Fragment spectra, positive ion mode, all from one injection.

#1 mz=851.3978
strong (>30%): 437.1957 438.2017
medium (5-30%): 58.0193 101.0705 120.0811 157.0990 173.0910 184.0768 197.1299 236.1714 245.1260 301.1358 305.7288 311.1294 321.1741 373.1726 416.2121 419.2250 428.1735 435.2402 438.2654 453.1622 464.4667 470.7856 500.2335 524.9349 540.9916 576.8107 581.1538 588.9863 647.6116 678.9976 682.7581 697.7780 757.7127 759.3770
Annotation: Low-mass fragments fit 120.0811 C8H10N+, 101.0705 C4H9N2O+. Formula: undetermined. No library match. Elutes at 5.3 min.

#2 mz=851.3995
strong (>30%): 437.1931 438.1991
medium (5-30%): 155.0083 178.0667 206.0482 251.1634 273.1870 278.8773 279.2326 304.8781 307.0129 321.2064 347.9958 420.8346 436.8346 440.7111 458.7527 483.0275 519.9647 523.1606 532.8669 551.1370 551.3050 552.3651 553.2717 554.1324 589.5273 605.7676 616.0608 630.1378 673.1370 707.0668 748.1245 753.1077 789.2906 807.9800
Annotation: Best ion formula, uncertain: C48H60NaO12+. This scan alone may not settle the call. Elutes at 5.4 min.
Peaks: m/z 553.2717 C37H38NaO3+ | m/z 523.1606 C28H27O10+ | m/z 321.2064 C19H29O4+ | m/z 279.2326 C18H31O2+ | m/z 251.1634 C15H23O3+

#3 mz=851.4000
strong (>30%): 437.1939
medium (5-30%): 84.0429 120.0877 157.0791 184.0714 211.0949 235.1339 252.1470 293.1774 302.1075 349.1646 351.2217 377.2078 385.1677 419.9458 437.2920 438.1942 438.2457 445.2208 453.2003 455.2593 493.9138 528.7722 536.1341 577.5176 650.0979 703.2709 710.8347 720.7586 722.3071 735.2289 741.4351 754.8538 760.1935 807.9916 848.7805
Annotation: Best ion formula, uncertain: C48H60NaO12+. This scan alone may not settle the call. Elutes at 5.4 min.
Peaks: m/z 453.2003 C28H30NaO4+ | m/z 438.1942 C31H27NaO+• | m/z 437.2920 C25H41O6+ | m/z 385.1677 C15H29O11+ | m/z 377.2078 C23H30NaO3+ | m/z 349.1646 C19H25O6+ | m/z 235.1339 C14H19O3+

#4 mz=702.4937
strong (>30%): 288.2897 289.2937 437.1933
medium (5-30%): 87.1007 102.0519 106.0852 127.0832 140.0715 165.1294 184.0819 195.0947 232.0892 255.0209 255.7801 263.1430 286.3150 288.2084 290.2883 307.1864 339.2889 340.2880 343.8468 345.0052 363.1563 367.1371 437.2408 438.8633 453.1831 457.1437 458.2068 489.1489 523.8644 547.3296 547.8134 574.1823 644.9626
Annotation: Low-mass fragments fit 140.0715 C7H10NO2+, 106.0852 C4H12NO2+. Formula: undetermined. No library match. Elutes at 5.9 min.

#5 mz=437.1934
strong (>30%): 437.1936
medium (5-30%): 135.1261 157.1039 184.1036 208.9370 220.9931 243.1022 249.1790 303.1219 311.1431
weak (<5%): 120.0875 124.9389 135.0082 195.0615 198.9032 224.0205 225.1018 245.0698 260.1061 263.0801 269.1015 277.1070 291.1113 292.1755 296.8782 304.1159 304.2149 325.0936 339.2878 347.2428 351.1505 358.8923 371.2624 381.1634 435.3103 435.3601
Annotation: Best ion formula, uncertain: C24H30NaO6+. This scan alone may not settle the call. Elutes at 6.0 min.

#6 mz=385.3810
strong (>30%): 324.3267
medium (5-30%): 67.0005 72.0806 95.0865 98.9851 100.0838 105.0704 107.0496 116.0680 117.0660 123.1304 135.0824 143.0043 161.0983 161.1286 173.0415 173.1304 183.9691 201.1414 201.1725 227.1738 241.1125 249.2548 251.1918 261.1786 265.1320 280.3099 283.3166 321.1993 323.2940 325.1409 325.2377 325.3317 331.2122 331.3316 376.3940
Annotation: Low-mass fragments fit 107.0496 C7H7O+, 105.0704 C8H9+, 72.0806 C4H10N+. Formula: undetermined. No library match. Elutes at 7.3 min.

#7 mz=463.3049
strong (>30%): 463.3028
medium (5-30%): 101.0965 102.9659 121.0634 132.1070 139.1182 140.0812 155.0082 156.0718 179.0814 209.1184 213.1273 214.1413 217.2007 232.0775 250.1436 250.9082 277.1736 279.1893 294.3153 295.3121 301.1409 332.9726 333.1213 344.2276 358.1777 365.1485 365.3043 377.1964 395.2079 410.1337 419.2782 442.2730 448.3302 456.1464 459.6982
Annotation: Best ion formula, uncertain: C27H43O6+. Some main peaks are unassigned, so the spectrum may be mixed. Elutes at 7.4 min.

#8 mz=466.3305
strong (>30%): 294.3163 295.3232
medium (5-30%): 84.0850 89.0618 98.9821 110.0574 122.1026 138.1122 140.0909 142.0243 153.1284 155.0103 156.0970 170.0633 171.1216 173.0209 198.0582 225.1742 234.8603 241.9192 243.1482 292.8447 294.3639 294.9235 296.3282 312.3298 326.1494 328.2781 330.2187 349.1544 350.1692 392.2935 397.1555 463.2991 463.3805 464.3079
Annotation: A weak lead: LPE O-18:1, C23H48NO6P, [M+H]+. Elutes at 7.6 min.

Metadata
Species named by the depositors: Pseudomonas aeruginosa group
Instrument: maXis
Run details: material: sputum (uncultured)
Data set: WinCF pH Experiments
Tags: cystic fibrosis
